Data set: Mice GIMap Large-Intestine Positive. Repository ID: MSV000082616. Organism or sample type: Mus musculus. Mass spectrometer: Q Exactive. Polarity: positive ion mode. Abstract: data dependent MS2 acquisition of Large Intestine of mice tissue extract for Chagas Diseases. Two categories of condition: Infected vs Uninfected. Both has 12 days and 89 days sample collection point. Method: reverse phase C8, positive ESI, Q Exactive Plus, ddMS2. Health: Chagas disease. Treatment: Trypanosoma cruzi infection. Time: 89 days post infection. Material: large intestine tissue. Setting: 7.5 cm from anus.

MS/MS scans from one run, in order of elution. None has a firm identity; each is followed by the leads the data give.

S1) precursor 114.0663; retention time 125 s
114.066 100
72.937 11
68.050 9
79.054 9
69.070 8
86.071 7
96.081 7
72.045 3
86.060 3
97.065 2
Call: Ion formula C4H8N3O+; adduct and structure open.

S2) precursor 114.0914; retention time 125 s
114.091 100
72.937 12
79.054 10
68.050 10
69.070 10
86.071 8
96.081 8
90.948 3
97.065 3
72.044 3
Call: Tentatively Caprolactam, OC1=NCCCCC1 (C6H11NO, [M+H]+). Confidence 0.68.
Peak formulas, by exact mass: 68.050 C4H6N+ (C2H6O lost); 69.070 C5H9+ (CH3NO lost); 72.044 C3H6NO+ (C3H6 lost); 79.054 C6H7+ (H2O + NH3 lost); 96.081 C6H10N+ (H2O lost); 97.065 C6H9O+ (NH3 lost); 114.091 C6H12NO+ (precursor)
Candidates, with the chance of each: 0.68 Caprolactam, OC1=NCCCCC1 as [M+H]+; 0.04 Aminocaproic acid, NCCCCCC(=O)O as [M+H-H2O]+; 0.28 none of these

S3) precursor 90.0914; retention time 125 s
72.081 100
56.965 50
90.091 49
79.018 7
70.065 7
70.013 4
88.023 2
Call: [M+H]+ of C4H11NO; a weak lead is Dimethylethanolamine, CN(C)CCO or something close to it. Likely class: Organonitrogen compounds. Confidence 0.51.
Peak formulas, by exact mass: 72.081 C4H10N+ (H2O lost); 90.091 C4H12NO+ (precursor)
Candidates for C4H11NO [M+H]+, with the chance of each: 0.49 Dimethylethanolamine, CN(C)CCO; 0.51 none of these

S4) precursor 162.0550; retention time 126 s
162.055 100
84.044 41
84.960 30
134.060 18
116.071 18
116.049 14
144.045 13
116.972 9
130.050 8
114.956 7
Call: Ion formula C9H8NO2+; adduct and structure open.

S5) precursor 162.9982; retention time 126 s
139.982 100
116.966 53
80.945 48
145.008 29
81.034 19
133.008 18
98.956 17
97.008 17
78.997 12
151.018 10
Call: Reads as inorganic or metal-containing ion. This scan alone may not settle the call. Confidence 0.78.

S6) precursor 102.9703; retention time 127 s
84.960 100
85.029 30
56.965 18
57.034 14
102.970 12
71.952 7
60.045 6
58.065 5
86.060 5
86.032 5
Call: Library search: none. Formula: undetermined. Mass differences fit H2O to 84.960, CH2O2 to 56.965.

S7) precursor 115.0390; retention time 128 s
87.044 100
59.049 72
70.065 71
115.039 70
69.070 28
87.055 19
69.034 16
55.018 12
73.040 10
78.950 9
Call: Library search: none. Formula: undetermined. Mass differences fit CO to 87.044, CH2O2 to 69.034, C2H4O2 to 55.018. Small ions: 87.044 C4H7O2+, 73.040 C2H5N2O+, 69.034 C4H5O+, 59.049 C3H7O+, 55.018 C3H3O+.

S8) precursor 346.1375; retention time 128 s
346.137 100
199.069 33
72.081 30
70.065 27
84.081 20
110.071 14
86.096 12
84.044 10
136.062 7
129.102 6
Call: C15H21N3NaO5+; most likely C15H21N3O5 as [M+Na]+. No structure assigned. This scan alone may not settle the call. Confidence 0.79.
Peak formulas, by exact mass: 70.065 C4H8N+; 72.081 C4H10N+; 84.044 C4H6NO+; 84.081 C5H10N+; 86.096 C5H12N+; 110.071 C5H8N3+; 129.102 C6H13N2O+; 199.069 C6H12N2NaO4+ (C9H9NO lost); 346.137 C15H21N3NaO5+ (precursor)
Candidates for C15H21N3O5 [M+Na]+, with the chance of each: 0.10 Ser-Ala-Phe, CC(NC(=O)C(N)CO)C(=O)NC(Cc1ccccc1)C(=O)O; 0.04 Ala-Ser-Phe, CC(N)C(=O)NC(CO)C(=O)NC(Cc1ccccc1)C(=O)O; 0.86 none of these

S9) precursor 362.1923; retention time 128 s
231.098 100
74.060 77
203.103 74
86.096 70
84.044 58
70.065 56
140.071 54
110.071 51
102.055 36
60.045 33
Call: [M+H]+ of C15H27N3O7; a weak lead is Thr-Glu-Ile, CCC(C)C(NC(=O)C(CCC(=O)O)NC(=O)C(N)C(C)O)C(=O)O or something close to it. Likely class: Polypeptides. Confidence 0.51.
Peak formulas, by exact mass: 60.045 C2H6NO+; 70.065 C4H8N+; 74.060 C3H8NO+; 84.044 C4H6NO+; 86.096 C5H12N+; 102.055 C4H8NO2+; 110.071 C5H8N3+; 140.071 C7H10NO2+; 203.103 C8H15N2O4+ (C7H13NO3 lost); 231.098 C9H15N2O5+ (C6H13NO2 lost)
Candidates for C15H27N3O7 [M+H]+, with the chance of each: 0.25 Thr-Glu-Leu, CC(C)CC(NC(=O)C(CCC(=O)O)NC(=O)C(N)C(C)O)C(=O)O; 0.09 Thr-Glu-Ile, CCC(C)C(NC(=O)C(CCC(=O)O)NC(=O)C(N)C(C)O)C(=O)O; 0.66 none of these

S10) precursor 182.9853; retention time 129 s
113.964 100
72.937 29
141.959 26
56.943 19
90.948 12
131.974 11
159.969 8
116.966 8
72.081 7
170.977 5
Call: Reads as inorganic or metal-containing ion. Confidence 0.80.

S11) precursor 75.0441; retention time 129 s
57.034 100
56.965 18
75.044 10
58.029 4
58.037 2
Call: C3H7O2+; most likely C3H6O2 as [M+H]+. No structure assigned. Confidence 0.98.
Peak formulas, by exact mass: 57.034 C3H5O+ (H2O lost); 75.044 C3H7O2+ (precursor)
Candidates, with the chance of each: 0.21 propionate, CCC(=O)O as [M+H]+; 0.13 Reuterin, O=CCCO as [M+H]+; 0.11 Hydroxyacetone, CC(=O)CO as [M+H]+; 0.05 Glycerol, OCC(O)CO as [M+H-H2O]+; 0.50 none of these

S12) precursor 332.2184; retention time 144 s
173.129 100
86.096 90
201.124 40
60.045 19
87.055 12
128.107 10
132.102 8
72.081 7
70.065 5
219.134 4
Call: [M+H]+ of C15H29N3O5; a weak lead is Ser-Ile-Leu, CCC(C)C(NC(=O)C(N)CO)C(=O)NC(CC(C)C)C(=O)O or something close to it. Confidence 0.51.
Peak formulas, by exact mass: 60.045 C2H6NO+; 70.065 C4H8N+; 72.081 C4H10N+; 86.096 C5H12N+; 87.055 C3H7N2O+; 128.107 C7H14NO+; 132.102 C6H14NO2+; 173.129 C8H17N2O2+ (C7H13NO3 lost); 201.124 C9H17N2O3+ (C6H13NO2 lost)
Candidates for C15H29N3O5 [M+H]+, with the chance of each: 0.16 Ser-Ile-Ile, CCC(C)C(NC(=O)C(NC(=O)C(N)CO)C(C)CC)C(=O)O; 0.10 Ser-Ile-Leu, CCC(C)C(NC(=O)C(N)CO)C(=O)NC(CC(C)C)C(=O)O; 0.04 Ser-Leu-Leu, CC(C)CC(NC(=O)C(CC(C)C)NC(=O)C(N)CO)C(=O)O; 0.04 Ser-Leu-Ile, CCC(C)C(NC(=O)C(CC(C)C)NC(=O)C(N)CO)C(=O)O; 0.66 none of these

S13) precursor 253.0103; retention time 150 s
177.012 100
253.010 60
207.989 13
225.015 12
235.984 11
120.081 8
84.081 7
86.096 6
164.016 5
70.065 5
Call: Tentatively Oc1ccc2nc(C3=NC(O)CS3)sc2c1 (C10H8N2O2S2, [M+H]+). Confidence 0.59.
Peak formulas, by exact mass: 164.016 C8H6NOS+ (C2H3NOS lost); 177.012 C8H5N2OS+ (C2H4OS lost); 207.989 C9H6NOS2+ (CH3NO lost); 225.015 C9H9N2OS2+ (CO lost); 235.984 C10H6NO2S2+ (NH3 lost); 253.010 C10H9N2O2S2+ (precursor)
Candidates for C10H8N2O2S2 [M+H]+, with the chance of each: 0.59 Oc1ccc2nc(C3=NC(O)CS3)sc2c1; 0.03 Oc1cccc2sc(C3=NC(O)CS3)nc12 (in silico); 0.38 none of these

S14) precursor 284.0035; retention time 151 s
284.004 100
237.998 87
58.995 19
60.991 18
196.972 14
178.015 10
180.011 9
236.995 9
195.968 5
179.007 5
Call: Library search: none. Candidate ion formulas, none certain: C11H10NO4S2+ (score 0.13, explains 53%). Mass differences fit CH2O2 to 237.998.

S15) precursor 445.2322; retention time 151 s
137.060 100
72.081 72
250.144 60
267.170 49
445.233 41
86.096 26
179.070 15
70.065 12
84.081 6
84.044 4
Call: Tentatively JBIR-94, COc1cc(CCC(=O)NCCCCNC(=O)CCc2ccc(O)c(OC)c2)ccc1O (C24H32N2O6, [M+H]+). Confidence 0.67.
Peak formulas, by exact mass: 70.065 C4H8N+; 72.081 C4H10N+; 84.044 C4H6NO+; 84.081 C5H10N+; 86.096 C5H12N+; 137.060 C8H9O2+; 179.070 C10H11O3+; 250.144 C14H20NO3+ (C10H13NO3 lost); 267.170 C14H23N2O3+ (C10H10O3 lost); 445.233 C24H33N2O6+ (precursor)
Candidates for C24H32N2O6 [M+H]+, with the chance of each: 0.67 JBIR-94, COc1cc(CCC(=O)NCCCCNC(=O)CCc2ccc(O)c(OC)c2)ccc1O; 0.33 none of these

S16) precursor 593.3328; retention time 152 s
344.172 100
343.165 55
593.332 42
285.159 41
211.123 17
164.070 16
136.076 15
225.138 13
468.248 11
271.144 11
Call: C33H45N4O6+; most likely C33H44N4O6 as [M+H]+. No structure assigned. Likely class: Tetrapyrroles and derivatives. Confidence 0.74.
Peak formulas, by exact mass: 136.076 C8H10NO+; 164.070 C9H10NO2+; 211.123 C14H15N2+; 225.138 C15H17N2+; 271.144 C16H19N2O2+; 285.159 C17H21N2O2+; 343.165 C19H23N2O4+; 344.172 C19H24N2O4+•; 468.248 C26H34N3O5+ (C7H11NO lost); 593.332 C33H45N4O6+ (precursor)
Candidates for C33H44N4O6 [M+H]+, with the chance of each: 0.17 CCC1=C(C)C(CC2=NC(=Cc3[nH]c(CC4NC(=O)C(C)C4CC)c(C)c3CCC(=O)O)C(CCC(=O)O)=C2C)NC1=O (in silico); 0.83 none of these

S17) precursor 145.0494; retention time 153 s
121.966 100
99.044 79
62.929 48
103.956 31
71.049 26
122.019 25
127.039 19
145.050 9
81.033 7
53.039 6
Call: Ion formula C6H9O4+; adduct and structure open. Much of the strong signal is not assigned to this ion.

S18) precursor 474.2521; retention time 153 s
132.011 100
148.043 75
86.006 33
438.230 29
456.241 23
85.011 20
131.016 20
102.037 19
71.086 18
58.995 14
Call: C23H40NO7S+; most likely C23H39NO7S as [M+H]+. No structure assigned. Likely class: Carboxylic acids and derivatives. Confidence 0.86.
Peak formulas, by exact mass: 58.995 C2H3S+; 71.086 C5H11+; 85.011 C4H5S+; 86.006 C3H4NS+; 102.037 C4H8NS+; 131.016 C5H7O2S+; 132.011 C4H6NO2S+; 148.043 C5H10NO2S+; 438.230 C23H36NO5S+ (2 H2O lost); 456.241 C23H38NO6S+ (H2O lost)

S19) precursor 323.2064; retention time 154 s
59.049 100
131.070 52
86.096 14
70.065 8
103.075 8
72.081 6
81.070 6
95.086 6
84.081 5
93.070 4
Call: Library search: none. Formula: undetermined. Small ions: 131.070 C6H11O3+, 103.075 C5H11O2+, 95.086 C7H11+, 86.096 C5H12N+, 84.081 C5H10N+, 81.070 C6H9+, 72.081 C4H10N+, 70.065 C4H8N+, 59.049 C3H7O+.

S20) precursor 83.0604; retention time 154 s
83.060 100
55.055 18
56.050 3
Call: C4H7N2+; most likely C4H6N2 as [M+H]+. No structure assigned.

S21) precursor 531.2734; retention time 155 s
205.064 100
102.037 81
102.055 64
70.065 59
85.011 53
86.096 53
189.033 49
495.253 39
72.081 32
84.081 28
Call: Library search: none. Candidate ion formulas, none certain: C25H43N2O8S+ (score 0.78, explains 97%). Top candidate: [M+H]+ of C25H42N2O8S. Assuming C25H43N2O8S+: fragments: 495.253 C25H39N2O6S+, 102.055 C4H8NO2+, 102.037 C4H8NS+, 86.096 C5H12N+, 85.011 C4H5S+, 84.081 C5H10N+, 72.081 C4H10N+, 70.065 C4H8N+. Mass differences fit 2 H2O to 495.253.

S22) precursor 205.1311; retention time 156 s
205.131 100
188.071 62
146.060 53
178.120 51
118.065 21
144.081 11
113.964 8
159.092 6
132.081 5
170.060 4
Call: Tentative composition C10H18N2NaO+.

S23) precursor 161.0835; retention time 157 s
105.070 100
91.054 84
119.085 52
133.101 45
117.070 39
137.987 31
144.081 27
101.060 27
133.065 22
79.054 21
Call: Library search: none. Formula: undetermined. Small ions: 144.081 C10H10N+, 119.085 C9H11+, 117.070 C9H9+, 105.070 C8H9+, 91.054 C7H7+. Often a marker: 91.054 (benzyl or tropylium); isomers are possible.

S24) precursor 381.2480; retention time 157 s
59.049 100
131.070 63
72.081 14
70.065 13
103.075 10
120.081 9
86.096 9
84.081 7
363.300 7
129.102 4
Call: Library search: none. Formula: undetermined. Small ions: 131.070 C6H11O3+, 120.081 C8H10N+, 103.075 C5H11O2+, 86.096 C5H12N+, 84.081 C5H10N+, 72.081 C4H10N+, 70.065 C4H8N+, 59.049 C3H7O+.

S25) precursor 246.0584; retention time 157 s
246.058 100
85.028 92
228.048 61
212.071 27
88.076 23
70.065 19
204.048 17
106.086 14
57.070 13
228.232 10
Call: C13H12NO2S+; most likely C13H11NO2S as [M+H]+. No structure assigned. Confidence 0.81.
Peak formulas, by exact mass: 85.028 C4H5O2+ (C9H7NS lost); 204.048 C11H10NOS+ (C2H2O lost); 212.071 C13H10NO2+ (H2S lost); 228.048 C13H10NOS+ (H2O lost); 246.058 C13H12NO2S+ (precursor)

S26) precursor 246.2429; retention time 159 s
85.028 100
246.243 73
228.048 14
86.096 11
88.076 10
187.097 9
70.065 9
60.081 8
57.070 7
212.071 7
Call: C14H32NO2+; most likely C14H28O2 as [M+NH4]+. No structure assigned.

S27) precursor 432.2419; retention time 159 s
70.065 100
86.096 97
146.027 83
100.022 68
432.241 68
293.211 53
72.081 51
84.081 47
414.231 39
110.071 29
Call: Tentative composition C21H38NO6S+. This scan alone may not settle the call. Confidence 0.71.
Peak formulas, by exact mass: 70.065 C4H8N+; 72.081 C4H10N+; 84.081 C5H10N+; 86.096 C5H12N+; 100.022 C4H6NS+; 146.027 C5H8NO2S+; 293.211 C18H29O3+ (C3H9NO3S lost); 414.231 C21H36NO5S+ (H2O lost); 432.241 C21H38NO6S+ (precursor)

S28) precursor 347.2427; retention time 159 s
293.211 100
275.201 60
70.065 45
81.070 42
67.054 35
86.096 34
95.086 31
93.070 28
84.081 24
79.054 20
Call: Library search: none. Formula: undetermined. Mass differences fit 3 H2O to 293.211. Small ions: 95.086 C7H11+, 93.070 C7H9+, 86.096 C5H12N+, 84.081 C5H10N+, 81.070 C6H9+, 79.054 C6H7+, 70.065 C4H8N+, 67.054 C5H7+. Often a marker: 86.096 (leucine or isoleucine immonium), 84.081 (lysine or pipecolate immonium), 70.065 (proline immonium); isomers are possible.

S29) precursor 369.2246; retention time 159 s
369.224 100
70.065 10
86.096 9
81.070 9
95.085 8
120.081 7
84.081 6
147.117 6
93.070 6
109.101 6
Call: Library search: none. Formula: undetermined. Small ions: 147.117 C11H15+, 120.081 C8H10N+, 109.101 C8H13+, 95.085 C7H11+, 93.070 C7H9+, 86.096 C5H12N+, 84.081 C5H10N+, 81.070 C6H9+, 70.065 C4H8N+. Often a marker: 120.081 (phenylalanine immonium), 86.096 (leucine or isoleucine immonium), 84.081 (lysine or pipecolate immonium); isomers are possible.

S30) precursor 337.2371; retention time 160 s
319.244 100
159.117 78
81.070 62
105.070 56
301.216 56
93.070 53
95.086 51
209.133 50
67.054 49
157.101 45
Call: C20H33O4+; most likely C20H32O4 as [M+H]+. No structure assigned. This scan alone may not settle the call. Confidence 0.76.
Peak formulas, by exact mass: 67.054 C5H7+; 81.070 C6H9+; 93.070 C7H9+; 95.086 C7H11+; 105.070 C8H9+; 157.101 C12H13+ (C8H20O4 lost); 159.117 C12H15+ (C8H18O4 lost); 301.216 C20H29O2+ (2 H2O lost)
Candidates for C20H32O4 [M+H]+, with the chance of each: 0.06 CC(C)C12C=C3C(O)CC4C(C)(C)CC(O)CC4(C)C3(CC1)OO2; 0.04 CC(C)=CCCC(=CCCC(C)=CCCC(=CCO)CO)C(=O)O; 0.90 none of these

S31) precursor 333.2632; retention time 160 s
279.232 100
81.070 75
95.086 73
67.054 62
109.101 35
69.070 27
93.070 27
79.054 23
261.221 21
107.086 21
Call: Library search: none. Formula: undetermined. Mass differences fit 3 H2O to 279.232. Small ions: 109.101 C8H13+, 107.086 C8H11+, 95.086 C7H11+, 93.070 C7H9+, 81.070 C6H9+, 79.054 C6H7+, 69.070 C5H9+, 67.054 C5H7+.

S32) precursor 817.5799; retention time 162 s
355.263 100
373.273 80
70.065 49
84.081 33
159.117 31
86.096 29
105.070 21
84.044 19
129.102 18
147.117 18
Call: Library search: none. Formula: undetermined. Small ions: 159.117 C12H15+, 147.117 C11H15+, 129.102 C6H13N2O+, 105.070 C8H9+, 86.096 C5H12N+, 84.081 C5H10N+, 84.044 C4H6NO+, 70.065 C4H8N+. Often a marker: 86.096 (leucine or isoleucine immonium), 84.081 (lysine or pipecolate immonium), 84.044 (glutamate or glutamine fragment); isomers are possible.

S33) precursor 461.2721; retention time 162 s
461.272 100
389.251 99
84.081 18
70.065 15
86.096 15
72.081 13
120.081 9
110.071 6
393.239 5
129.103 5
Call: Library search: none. Candidate ion formulas, none certain: C19H37N6O7+ (score 0.09, explains 93%). Small ions: 129.103 C6H13N2O+, 120.081 C8H10N+, 110.071 C5H8N3+, 86.096 C5H12N+, 84.081 C5H10N+, 72.081 C4H10N+, 70.065 C4H8N+. Often a marker: 86.096 (leucine or isoleucine immonium), 84.081 (lysine or pipecolate immonium), 70.065 (proline immonium); isomers are possible.

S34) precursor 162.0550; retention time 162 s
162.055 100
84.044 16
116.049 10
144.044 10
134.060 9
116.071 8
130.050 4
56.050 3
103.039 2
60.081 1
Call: C9H8NO2+; most likely C9H7NO2 as [M+H]+. No structure assigned.
